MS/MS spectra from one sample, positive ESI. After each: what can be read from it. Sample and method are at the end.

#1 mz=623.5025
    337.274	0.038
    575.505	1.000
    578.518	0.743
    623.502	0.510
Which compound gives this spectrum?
Best ion formula, uncertain: C41H67O4+. tR 10.2 min.

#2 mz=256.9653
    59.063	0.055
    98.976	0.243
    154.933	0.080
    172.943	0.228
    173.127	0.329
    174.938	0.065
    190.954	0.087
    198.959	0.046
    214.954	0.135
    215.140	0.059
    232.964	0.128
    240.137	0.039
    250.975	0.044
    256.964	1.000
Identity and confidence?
Reads as inorganic or metal-containing ion. (p = 0.80). tR 13.4 min.

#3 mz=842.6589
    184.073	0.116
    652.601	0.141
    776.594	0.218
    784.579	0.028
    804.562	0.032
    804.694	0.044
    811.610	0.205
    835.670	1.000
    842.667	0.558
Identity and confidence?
Best ion formula, uncertain: C48H93NO8P+. tR 8.0 min.

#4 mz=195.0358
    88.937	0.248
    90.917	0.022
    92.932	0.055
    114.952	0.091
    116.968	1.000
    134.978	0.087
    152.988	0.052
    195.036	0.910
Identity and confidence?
Reads as inorganic or metal-containing ion. (p = 0.80). tR 7.8 min.

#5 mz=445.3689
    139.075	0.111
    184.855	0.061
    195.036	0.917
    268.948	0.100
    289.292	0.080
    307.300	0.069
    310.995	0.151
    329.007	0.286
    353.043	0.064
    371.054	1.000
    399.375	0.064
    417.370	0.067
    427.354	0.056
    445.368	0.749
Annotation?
The ion is C29H49O3+. A better scan would help confirm this. Much of the strong signal is not assigned to this ion. tR 10.1 min.

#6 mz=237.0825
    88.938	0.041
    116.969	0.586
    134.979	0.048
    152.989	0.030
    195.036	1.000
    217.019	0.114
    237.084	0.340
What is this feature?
Probably not a sample metabolite as such: calcium adduct ion, CaC8H21O3S+. (p = 0.93). tR 7.6 min.

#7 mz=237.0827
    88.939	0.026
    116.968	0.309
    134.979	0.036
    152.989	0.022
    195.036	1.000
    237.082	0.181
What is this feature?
Probably not a sample metabolite as such: calcium adduct ion, CaC8H21O3S+. (p = 0.93). tR 7.3 min.

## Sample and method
Source: Rattus norvegicus
Study design: Rats received bilateral rotator cuff tears of the supraspinatus muscle. Muscle lipidomes were profiled at 0, 10, 30 and 60 days after surgery to follow changes over time.
Preparation in this study: Lipid extraction from supraspinatus muscle.
Setting: right shoulder
Material: supraspinatus muscle
Health: rotator cuff tear
Time: 0 days after surgery
Title: Metabolomics Workbench ST000666 - GNPS - Rat Rotator Cuff Lipidomics
